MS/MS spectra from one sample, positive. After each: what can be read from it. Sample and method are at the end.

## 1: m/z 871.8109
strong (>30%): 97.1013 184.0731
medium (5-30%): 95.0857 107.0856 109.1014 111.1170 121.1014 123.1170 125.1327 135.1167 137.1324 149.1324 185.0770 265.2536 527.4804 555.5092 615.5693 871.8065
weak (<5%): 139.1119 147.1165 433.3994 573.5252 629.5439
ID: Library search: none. No formula scored well. By mass alone: 149.1324 C11H17+, 137.1324 C10H17+, 135.1167 C10H15+, 125.1327 C9H17+, 123.1170 C9H15+, 121.1014 C9H13+, 111.1170 C8H15+, 109.1014 C8H13+, 107.0856 C8H11+, 97.1013 C7H13+, 95.0857 C7H11+. Elutes at 72.0 min.

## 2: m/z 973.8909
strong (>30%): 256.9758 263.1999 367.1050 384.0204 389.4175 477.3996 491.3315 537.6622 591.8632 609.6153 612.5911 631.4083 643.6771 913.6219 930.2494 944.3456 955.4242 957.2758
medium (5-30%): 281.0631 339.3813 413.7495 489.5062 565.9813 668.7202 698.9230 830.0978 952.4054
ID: Tentative composition C61H117N2O6+. This ion alone may not settle the call. Elutes at 72.1 min.

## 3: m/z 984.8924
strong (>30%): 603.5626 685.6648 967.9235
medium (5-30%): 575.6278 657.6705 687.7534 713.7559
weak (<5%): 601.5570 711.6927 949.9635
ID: The ion is C63H118NO6+. This scan alone may not settle the call. Elutes at 72.1 min.

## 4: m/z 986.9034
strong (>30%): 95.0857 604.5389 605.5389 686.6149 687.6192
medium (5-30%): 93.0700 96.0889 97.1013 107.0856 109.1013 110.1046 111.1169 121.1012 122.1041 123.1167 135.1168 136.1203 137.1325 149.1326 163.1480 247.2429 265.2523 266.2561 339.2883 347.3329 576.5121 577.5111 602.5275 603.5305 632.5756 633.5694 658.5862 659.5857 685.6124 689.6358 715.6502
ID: Tentative composition C63H118NO6+. What was isolated is the M+2 isotope of that ion. Elutes at 72.1 min.

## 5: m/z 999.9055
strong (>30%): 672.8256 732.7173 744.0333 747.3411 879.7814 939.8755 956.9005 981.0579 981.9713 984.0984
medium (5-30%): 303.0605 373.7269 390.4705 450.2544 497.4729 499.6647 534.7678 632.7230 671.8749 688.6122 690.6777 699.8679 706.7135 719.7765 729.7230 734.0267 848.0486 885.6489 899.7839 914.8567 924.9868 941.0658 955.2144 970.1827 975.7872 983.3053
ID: Tentative composition C63H119N2O6+. This ion alone may not settle the call. Elutes at 72.1 min.

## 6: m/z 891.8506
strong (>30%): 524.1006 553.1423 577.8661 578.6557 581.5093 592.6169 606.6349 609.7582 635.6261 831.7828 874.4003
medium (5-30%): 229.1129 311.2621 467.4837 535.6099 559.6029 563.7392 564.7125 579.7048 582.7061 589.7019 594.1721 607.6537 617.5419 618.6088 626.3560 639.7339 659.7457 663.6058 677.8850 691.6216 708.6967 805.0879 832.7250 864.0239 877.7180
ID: Tentative composition C56H111N2O5+. This ion alone may not settle the call. Elutes at 72.1 min.

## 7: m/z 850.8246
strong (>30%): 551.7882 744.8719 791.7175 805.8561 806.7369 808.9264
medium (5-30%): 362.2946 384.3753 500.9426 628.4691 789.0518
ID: Tentative composition C54H108NO5+. This scan alone may not settle the call. Much of the strong signal is not assigned to this ion. Elutes at 72.1 min.

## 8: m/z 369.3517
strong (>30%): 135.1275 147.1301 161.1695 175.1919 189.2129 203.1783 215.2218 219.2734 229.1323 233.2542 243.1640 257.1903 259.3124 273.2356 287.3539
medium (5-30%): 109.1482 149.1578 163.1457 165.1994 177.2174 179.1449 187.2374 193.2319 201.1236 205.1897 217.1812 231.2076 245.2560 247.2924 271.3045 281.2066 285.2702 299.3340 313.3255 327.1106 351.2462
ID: The ion is C27H45+. This scan alone may not settle the call. Much of the strong signal is not assigned to this ion. Elutes at 72.1 min.

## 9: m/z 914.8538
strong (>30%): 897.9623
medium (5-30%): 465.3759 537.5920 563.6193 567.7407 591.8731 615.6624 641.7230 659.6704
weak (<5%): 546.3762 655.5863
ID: Tentative composition C59H112NO5+. This ion alone may not settle the call. Much of the strong signal is not assigned to this ion. Elutes at 72.2 min.

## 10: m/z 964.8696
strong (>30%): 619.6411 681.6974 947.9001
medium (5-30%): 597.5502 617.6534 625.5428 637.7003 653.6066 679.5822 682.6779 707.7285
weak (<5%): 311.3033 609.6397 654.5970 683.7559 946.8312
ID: Tentative composition C63H114NO5+. This scan alone may not settle the call. Estimated probability 0.72. Elutes at 72.2 min.
Fragment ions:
619.6411 C42H83O2+
625.5428 C41H71NO3+•
653.6066 C41H81O5+
707.7285 C47H95O3+

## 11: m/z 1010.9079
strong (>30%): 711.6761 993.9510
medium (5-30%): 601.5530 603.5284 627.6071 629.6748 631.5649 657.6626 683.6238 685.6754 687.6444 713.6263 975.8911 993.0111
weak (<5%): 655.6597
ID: Tentative composition C65H120NO6+. This scan alone may not settle the call. Elutes at 72.2 min.

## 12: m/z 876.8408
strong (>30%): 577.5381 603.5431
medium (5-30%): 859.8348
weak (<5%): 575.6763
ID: Tentative composition C56H110NO5+. This scan alone may not settle the call. Elutes at 72.2 min.

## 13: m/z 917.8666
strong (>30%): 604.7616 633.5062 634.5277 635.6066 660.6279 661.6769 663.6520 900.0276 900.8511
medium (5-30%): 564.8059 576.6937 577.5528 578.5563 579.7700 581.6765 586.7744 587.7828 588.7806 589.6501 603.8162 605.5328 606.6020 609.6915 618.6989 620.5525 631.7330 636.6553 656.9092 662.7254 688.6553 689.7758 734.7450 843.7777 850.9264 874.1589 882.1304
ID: Tentative composition C58H113N2O5+. This ion alone may not settle the call. Elutes at 72.2 min.

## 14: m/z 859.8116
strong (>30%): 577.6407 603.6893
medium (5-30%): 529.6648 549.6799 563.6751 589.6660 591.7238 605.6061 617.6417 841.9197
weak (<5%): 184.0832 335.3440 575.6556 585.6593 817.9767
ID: Tentative composition C56H107O5+. This ion alone may not settle the call. Elutes at 72.3 min.

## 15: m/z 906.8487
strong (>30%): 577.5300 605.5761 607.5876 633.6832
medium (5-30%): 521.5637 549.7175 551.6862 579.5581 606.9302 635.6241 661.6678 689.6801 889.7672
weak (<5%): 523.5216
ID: Tentative composition C57H112NO6+. Estimated probability 0.80. Elutes at 72.3 min.
Fragment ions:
521.5637 C36H73O+
689.6801 C46H89O3+

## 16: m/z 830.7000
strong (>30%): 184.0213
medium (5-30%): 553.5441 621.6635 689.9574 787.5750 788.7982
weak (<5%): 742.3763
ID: Tentative composition C48H97NO7P+. This scan alone may not settle the call. Elutes at 72.3 min.

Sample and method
Species: Homo sapiens
Instrument: LTQ Orbitrap Velos
Extract: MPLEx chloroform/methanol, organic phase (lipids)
Strain: Calu-3
Treatment: mock infection
Material: cultured lung cells, lipid extract
Time: 36 h
Method: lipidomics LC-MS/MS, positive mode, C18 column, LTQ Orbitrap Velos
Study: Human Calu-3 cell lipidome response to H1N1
